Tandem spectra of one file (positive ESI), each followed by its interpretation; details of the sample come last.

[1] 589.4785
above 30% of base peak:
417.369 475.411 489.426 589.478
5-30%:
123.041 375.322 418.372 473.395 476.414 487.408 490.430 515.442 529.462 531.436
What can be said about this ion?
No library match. Ranked ion formulas (unconfirmed): C35H66NaO5+, score 0.12. Elutes at 11.3 min.

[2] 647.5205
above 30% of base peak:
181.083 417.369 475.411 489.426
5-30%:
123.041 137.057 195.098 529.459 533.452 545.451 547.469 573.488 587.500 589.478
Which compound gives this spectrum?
Fragment formulas: 529.459 C35H61O3+, 489.426 C30H58NaO3+, 475.411 C29H56NaO3+, 417.369 C26H50NaO2+, 195.098 C9H16NaO3+, 181.083 C8H14NaO3+. Likely formula C38H72O6 ([M+Na]+, ion C38H72NaO6+). Elutes at 11.3 min.

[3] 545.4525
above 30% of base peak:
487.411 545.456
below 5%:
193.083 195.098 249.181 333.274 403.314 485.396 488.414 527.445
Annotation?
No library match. Ranked ion formulas (unconfirmed): C33H62NaO4+, score 0.10. Elutes at 11.3 min.

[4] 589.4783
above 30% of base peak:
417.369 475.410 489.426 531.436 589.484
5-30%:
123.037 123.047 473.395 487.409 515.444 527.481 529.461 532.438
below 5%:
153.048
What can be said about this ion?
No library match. Ranked ion formulas (unconfirmed): C35H66NaO5+, score 0.16. Elutes at 11.3 min.

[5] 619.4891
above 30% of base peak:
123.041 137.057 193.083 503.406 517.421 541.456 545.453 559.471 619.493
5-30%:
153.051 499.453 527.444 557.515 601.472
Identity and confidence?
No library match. Ranked ion formulas (unconfirmed): C36H68NaO6+, score 0.17. Elutes at 11.4 min.

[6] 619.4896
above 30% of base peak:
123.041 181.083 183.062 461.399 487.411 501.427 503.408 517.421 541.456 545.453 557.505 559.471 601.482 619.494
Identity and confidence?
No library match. Ranked ion formulas (unconfirmed): C36H68NaO6+, score 0.14. Elutes at 11.4 min.

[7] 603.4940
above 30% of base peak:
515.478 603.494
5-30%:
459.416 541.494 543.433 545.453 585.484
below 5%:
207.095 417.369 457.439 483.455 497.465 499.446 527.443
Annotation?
Fragment formulas: 585.484 C36H66NaO4+, 541.494 C35H66NaO2+, 515.478 C33H64NaO2+. Likely formula C36H68O5 ([M+Na]+, ion C36H68NaO5+). Elutes at 11.4 min.

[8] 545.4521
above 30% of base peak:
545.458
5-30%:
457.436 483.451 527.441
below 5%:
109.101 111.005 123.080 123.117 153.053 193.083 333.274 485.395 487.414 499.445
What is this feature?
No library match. Ranked ion formulas (unconfirmed): C30H61N2O6+, score 0.62; C33H62NaO4+, score 0.26. If right, neutral C30H60N2O6, [M+H]+. Assuming C30H61N2O6+: peaks explained: 527.441 C30H59N2O5+, 457.436 C27H57N2O3+. Neutral losses: H2O to 527.441. Elutes at 11.5 min.

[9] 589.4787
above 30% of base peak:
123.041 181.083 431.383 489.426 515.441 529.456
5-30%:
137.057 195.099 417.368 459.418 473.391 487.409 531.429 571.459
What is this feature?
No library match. Ranked ion formulas (unconfirmed): C35H66NaO5+, score 0.16. Neutral losses: C2H4O2 to 529.456. Elutes at 11.6 min.

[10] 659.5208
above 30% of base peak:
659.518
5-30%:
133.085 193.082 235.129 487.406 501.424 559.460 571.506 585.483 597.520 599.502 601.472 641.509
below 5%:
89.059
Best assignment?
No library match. No formula scored well. Neutral losses: H2O to 641.509. Low-mass fragments fit 133.085 C6H13O3+, 89.059 C4H9O2+. Often a marker: 133.085 (polyethylene glycol unit), 89.059 (polyethylene glycol unit); isomers are possible. Elutes at 11.6 min.

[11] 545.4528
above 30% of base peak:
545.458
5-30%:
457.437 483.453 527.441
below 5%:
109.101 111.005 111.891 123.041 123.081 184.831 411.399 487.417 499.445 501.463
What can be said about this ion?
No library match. Ranked ion formulas (unconfirmed): C33H62NaO4+, score 0.44. Neutral losses: H2O to 527.441. Elutes at 11.6 min.

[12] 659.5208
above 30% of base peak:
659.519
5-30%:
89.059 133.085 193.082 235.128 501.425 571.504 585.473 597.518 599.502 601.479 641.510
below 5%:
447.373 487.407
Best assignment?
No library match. No formula scored well. Neutral losses: H2O to 641.510. Low-mass fragments fit 89.059 C4H9O2+. Often a marker: 89.059 (polyethylene glycol unit); isomers are possible. Elutes at 11.6 min.

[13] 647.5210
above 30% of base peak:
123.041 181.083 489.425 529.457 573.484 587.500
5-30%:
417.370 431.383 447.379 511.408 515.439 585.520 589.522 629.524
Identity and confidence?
Tentative composition C38H72NaO6+. This scan alone may not settle the call. Elutes at 11.7 min.

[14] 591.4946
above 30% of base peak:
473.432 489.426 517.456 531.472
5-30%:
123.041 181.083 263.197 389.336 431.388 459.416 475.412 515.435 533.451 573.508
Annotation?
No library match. Ranked ion formulas (unconfirmed): C35H68NaO5+, score 0.12. Neutral losses: C2H4O2 to 531.472. Elutes at 11.7 min.

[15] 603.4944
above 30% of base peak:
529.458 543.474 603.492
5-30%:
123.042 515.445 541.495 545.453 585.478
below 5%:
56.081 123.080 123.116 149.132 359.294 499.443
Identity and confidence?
Fragments: 541.495 C35H66NaO2+, 515.445 C34H59O3+, 123.080 C8H11O+. Tentative composition C36H68NaO5+. Elutes at 11.8 min.

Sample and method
Mass spectrometer: LTQ Orbitrap Elite
Run type: standard
Material: sea spray aerosol on filter
Title: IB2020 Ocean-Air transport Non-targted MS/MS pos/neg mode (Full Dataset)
